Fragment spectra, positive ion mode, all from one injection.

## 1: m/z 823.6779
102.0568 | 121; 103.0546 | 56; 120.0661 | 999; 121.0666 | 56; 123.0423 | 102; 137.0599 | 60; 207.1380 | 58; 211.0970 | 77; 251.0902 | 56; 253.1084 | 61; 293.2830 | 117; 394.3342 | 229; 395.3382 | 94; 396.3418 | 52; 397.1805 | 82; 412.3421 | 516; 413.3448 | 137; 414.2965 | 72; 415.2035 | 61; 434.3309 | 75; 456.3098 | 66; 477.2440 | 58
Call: Ion formula probably C48H91N2O8+. Likely class: Carboxylic acids and derivatives. Confidence 0.87. It comes off at 8.5 min.
Fragment ions: 103.0546: C8H7+; 120.0661: C4H10NO3+; 137.0599: C8H9O2+; 207.1380: C13H19O2+; 211.0970: C11H15O4+; 293.2830: C20H37O+; 394.3342: C27H42N2+•; 412.3421: C24H46NO4+

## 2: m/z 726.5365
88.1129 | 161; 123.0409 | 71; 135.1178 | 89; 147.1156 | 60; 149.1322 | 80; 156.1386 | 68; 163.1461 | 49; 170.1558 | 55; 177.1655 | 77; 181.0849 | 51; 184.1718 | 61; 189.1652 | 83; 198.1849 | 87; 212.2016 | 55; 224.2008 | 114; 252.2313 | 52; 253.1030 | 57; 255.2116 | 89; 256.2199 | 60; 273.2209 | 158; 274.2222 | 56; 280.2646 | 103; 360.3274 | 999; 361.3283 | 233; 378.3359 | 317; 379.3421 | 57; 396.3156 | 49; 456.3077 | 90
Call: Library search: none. No confident formula. By mass alone: 156.1386 C9H18NO+, 149.1322 C11H17+. It comes off at 8.6 min.

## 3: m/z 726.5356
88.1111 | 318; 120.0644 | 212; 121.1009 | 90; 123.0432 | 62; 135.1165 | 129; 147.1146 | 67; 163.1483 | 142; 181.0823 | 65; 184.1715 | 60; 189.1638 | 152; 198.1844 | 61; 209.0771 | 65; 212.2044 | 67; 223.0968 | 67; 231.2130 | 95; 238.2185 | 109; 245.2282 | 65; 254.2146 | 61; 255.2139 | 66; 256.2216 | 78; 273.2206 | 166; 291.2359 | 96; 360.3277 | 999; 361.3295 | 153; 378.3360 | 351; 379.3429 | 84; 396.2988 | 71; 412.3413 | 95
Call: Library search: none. No confident formula. By mass alone: 163.1483 C12H19+, 135.1165 C10H15+, 121.1009 C9H13+. It comes off at 8.6 min.

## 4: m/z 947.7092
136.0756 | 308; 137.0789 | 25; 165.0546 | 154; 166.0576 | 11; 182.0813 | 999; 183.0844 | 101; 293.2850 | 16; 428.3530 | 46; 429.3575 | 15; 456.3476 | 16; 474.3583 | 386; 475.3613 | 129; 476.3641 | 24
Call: Ion C58H95N2O8+, likely [2M+H]+ of C29H47NO4; structure open. Likely class: Carboxylic acids and derivatives. Another ion of the same compound would help confirm this. Confidence 0.89. It comes off at 8.7 min.
Fragment ions: 136.0756: C8H10NO+; 165.0546: C9H9O3+; 182.0813: C9H12NO3+; 428.3530: C28H46NO2+; 474.3583: C29H48NO4+

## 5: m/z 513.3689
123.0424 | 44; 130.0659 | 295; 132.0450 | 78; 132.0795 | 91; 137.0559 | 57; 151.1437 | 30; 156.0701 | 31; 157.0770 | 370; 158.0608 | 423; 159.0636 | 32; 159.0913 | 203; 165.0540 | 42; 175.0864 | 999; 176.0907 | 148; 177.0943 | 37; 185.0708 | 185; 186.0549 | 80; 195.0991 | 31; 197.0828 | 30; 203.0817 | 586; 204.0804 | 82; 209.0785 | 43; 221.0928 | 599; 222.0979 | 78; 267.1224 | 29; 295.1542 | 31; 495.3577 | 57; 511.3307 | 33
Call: Ion formula probably C31H49N2O4+. Confidence 0.70. It comes off at 8.7 min.
Fragment ions: 130.0659: C9H8N+; 132.0450: C8H6NO+; 137.0559: C3H9N2O4+; 157.0770: C10H9N2+; 158.0608: C10H8NO+; 159.0913: C10H11N2+; 165.0540: C9H9O3+; 175.0864: C10H11N2O+; 185.0708: C11H9N2O+; 186.0549: C11H8NO2+; 203.0817: C11H11N2O2+; 204.0804: C15H10N+; 221.0928: C11H13N2O3+; 495.3577: C31H47N2O3+ loss of H2O

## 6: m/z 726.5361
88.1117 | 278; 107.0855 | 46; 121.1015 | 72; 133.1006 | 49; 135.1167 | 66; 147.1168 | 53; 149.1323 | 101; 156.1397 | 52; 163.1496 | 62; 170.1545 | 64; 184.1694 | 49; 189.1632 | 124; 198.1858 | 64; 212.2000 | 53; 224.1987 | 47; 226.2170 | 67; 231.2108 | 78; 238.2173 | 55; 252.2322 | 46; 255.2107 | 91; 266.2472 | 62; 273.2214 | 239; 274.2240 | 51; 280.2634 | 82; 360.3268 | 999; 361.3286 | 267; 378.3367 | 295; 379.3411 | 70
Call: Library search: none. No confident formula. By mass alone: 170.1545 C10H20NO+, 149.1323 C11H17+, 147.1168 C11H15+, 135.1167 C10H15+, 121.1015 C9H13+, 88.1117 C5H14N+. It comes off at 8.9 min.

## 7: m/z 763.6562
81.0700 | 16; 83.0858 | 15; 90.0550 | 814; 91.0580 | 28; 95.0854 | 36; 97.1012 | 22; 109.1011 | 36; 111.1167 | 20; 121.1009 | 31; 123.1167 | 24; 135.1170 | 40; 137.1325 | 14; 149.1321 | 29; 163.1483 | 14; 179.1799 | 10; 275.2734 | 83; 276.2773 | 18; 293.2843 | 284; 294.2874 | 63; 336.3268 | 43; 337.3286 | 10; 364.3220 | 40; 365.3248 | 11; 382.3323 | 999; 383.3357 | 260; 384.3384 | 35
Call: A weak lead: FA 20:1 amide of alanine, C23H43NO3, [2M+H]+. Another ion of the same compound would help confirm this. Confidence 0.52. It comes off at 8.9 min.
Fragment ions: 90.0550: C3H8NO2+; 135.1170: C10H15+; 275.2734: C20H35+; 293.2843: C20H37O+; 336.3268: C22H42NO+; 364.3220: C23H42NO2+; 382.3323: C23H44NO3+

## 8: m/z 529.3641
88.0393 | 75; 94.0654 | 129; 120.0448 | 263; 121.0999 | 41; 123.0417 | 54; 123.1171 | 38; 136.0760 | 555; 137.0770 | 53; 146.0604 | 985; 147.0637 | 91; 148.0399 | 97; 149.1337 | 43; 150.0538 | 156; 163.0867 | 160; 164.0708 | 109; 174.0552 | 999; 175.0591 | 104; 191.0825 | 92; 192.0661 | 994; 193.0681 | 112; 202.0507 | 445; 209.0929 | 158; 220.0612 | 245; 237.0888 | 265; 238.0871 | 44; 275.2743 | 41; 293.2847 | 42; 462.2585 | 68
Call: Ion formula probably C31H49N2O5+. Confidence 0.54. It comes off at 9.0 min.
Fragment ions: 88.0393: C3H6NO2+; 94.0654: C6H8N+; 120.0448: C7H6NO+; 136.0760: C8H10NO+; 146.0604: C9H8NO+; 148.0399: C8H6NO2+; 163.0867: C9H11N2O+; 164.0708: C9H10NO2+; 174.0552: C10H8NO2+; 191.0825: C10H11N2O2+; 192.0661: C10H10NO3+; 202.0507: C11H8NO3+; 209.0929: C10H13N2O3+; 220.0612: C11H10NO4+; 238.0871: C15H12NO2+; 275.2743: C20H35+; 293.2847: C20H37O+

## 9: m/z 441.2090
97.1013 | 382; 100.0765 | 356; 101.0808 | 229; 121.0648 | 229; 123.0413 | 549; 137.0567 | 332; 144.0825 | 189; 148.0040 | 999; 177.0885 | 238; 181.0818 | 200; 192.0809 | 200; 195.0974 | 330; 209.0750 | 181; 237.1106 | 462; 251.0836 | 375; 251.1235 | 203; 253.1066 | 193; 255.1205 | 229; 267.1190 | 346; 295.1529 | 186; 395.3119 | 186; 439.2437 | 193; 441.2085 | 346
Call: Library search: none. No confident formula. By mass alone: 121.0648 C8H9O+, 97.1013 C7H13+. It comes off at 9.0 min.

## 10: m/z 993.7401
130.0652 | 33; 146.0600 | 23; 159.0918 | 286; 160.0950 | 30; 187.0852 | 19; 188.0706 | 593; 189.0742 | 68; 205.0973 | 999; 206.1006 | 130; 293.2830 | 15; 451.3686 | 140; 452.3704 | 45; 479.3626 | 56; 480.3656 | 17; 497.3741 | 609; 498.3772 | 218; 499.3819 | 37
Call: Ion formula probably C62H97N4O6+. Another ion of the same compound would help confirm this. Confidence 0.61. It comes off at 9.1 min.
Fragment ions: 159.0918: C10H11N2+; 188.0706: C11H10NO2+; 205.0973: C11H13N2O2+; 451.3686: C30H47N2O+; 479.3626: C31H47N2O2+; 497.3741: C31H49N2O3+

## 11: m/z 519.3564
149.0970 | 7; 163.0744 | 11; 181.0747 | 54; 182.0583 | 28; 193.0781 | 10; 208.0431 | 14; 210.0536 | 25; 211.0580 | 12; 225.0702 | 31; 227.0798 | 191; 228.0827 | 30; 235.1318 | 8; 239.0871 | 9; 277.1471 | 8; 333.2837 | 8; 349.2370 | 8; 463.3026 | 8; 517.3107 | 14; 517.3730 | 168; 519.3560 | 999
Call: Composition C31H48N2NaO3+; not identified further. Another ion of the same compound would help confirm this. It comes off at 9.1 min.

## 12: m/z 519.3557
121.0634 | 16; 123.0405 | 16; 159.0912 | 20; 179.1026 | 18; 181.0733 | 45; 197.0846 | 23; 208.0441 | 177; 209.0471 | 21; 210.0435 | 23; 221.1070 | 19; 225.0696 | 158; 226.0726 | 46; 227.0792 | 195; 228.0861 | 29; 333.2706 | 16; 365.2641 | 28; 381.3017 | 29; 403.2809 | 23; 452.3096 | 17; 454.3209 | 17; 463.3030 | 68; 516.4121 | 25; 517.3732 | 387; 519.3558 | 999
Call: Composition C31H48N2NaO3+; not identified further. Another ion of the same compound would help confirm this. It comes off at 9.2 min.

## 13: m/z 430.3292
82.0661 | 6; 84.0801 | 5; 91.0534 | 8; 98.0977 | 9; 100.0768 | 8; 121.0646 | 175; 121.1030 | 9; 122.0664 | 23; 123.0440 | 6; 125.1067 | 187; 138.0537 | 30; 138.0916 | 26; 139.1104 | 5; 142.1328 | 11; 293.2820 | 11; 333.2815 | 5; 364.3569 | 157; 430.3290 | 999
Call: Ion formula probably C25H45NNaO3+. Another ion of the same compound would help confirm this. It comes off at 9.2 min.

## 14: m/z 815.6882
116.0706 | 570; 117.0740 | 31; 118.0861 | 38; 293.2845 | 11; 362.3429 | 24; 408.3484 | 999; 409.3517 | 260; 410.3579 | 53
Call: Ion formula probably C50H91N2O6+. Another ion of the same compound would help confirm this. Confidence 0.62. It comes off at 9.2 min.
Fragment ions: 116.0706: C5H10NO2+; 408.3484: C25H46NO3+

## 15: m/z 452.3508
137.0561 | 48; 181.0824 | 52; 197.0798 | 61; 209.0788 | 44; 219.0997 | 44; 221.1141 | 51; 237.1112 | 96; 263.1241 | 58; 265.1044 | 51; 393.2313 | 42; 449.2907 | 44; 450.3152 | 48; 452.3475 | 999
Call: Composition C28H47NNaO2+; not identified further. Another ion of the same compound would help confirm this. It comes off at 9.3 min.

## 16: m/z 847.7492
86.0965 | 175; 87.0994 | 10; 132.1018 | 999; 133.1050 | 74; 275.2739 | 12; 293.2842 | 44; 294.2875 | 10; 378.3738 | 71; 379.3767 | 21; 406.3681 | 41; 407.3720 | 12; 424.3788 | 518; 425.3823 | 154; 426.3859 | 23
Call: Ion formula probably C52H99N2O6+. Another ion of the same compound would help confirm this. Confidence 0.52. It comes off at 9.4 min.
Fragment ions: 86.0965: C5H12N+; 132.1018: C6H14NO2+; 293.2842: C20H37O+; 378.3738: C25H48NO+; 406.3681: C26H48NO2+; 424.3788: C26H50NO3+

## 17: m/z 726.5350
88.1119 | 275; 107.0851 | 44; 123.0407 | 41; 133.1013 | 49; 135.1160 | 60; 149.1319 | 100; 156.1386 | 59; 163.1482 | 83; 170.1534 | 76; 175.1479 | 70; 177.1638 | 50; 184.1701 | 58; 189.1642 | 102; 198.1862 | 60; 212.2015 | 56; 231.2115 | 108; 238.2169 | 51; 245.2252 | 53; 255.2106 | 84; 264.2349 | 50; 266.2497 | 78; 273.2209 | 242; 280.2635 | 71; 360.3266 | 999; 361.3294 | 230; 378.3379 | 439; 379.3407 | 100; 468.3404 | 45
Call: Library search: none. No confident formula. By mass alone: 163.1482 C12H19+, 156.1386 C9H18NO+, 88.1119 C5H14N+. It comes off at 9.4 min.

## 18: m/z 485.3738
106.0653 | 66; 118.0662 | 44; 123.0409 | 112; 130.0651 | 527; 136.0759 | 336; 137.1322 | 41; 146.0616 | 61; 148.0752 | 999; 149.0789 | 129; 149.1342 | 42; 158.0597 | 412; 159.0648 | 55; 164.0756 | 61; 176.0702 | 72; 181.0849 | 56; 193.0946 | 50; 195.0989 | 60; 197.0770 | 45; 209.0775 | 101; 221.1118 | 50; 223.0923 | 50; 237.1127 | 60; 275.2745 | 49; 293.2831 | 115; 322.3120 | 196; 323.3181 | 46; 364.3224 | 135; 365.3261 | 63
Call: Ion formula probably C30H49N2O3+. This scan alone may not settle the call. Confidence 0.51. It comes off at 9.5 min.
Fragment ions: 106.0653: C7H8N+; 130.0651: C9H8N+; 136.0759: C8H10NO+; 137.1322: C10H17+; 148.0752: C9H10NO+; 158.0597: C10H8NO+; 176.0702: C10H10NO2+; 293.2831: C20H37O+

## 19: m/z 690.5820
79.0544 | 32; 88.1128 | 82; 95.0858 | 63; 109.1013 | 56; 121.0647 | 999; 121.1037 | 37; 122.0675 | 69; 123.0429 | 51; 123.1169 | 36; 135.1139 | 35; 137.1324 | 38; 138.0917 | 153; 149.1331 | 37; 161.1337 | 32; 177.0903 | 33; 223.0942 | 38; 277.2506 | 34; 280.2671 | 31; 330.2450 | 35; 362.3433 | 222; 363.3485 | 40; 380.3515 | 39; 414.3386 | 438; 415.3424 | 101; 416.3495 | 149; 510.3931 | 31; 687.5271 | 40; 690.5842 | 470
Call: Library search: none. No confident formula. By mass alone: 138.0917 C8H12NO+, 121.0647 C8H9O+, 109.1013 C8H13+, 95.0858 C7H11+. It comes off at 9.5 min.

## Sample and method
Acquired on: maXis
Material: synthetic N-acyl amide mixture from C20:1 fatty acid
Run type: standard
Method: LC-MS/MS positive mode, maXis Q-ToF
Dataset: Synthetic mixtures of acyl amides
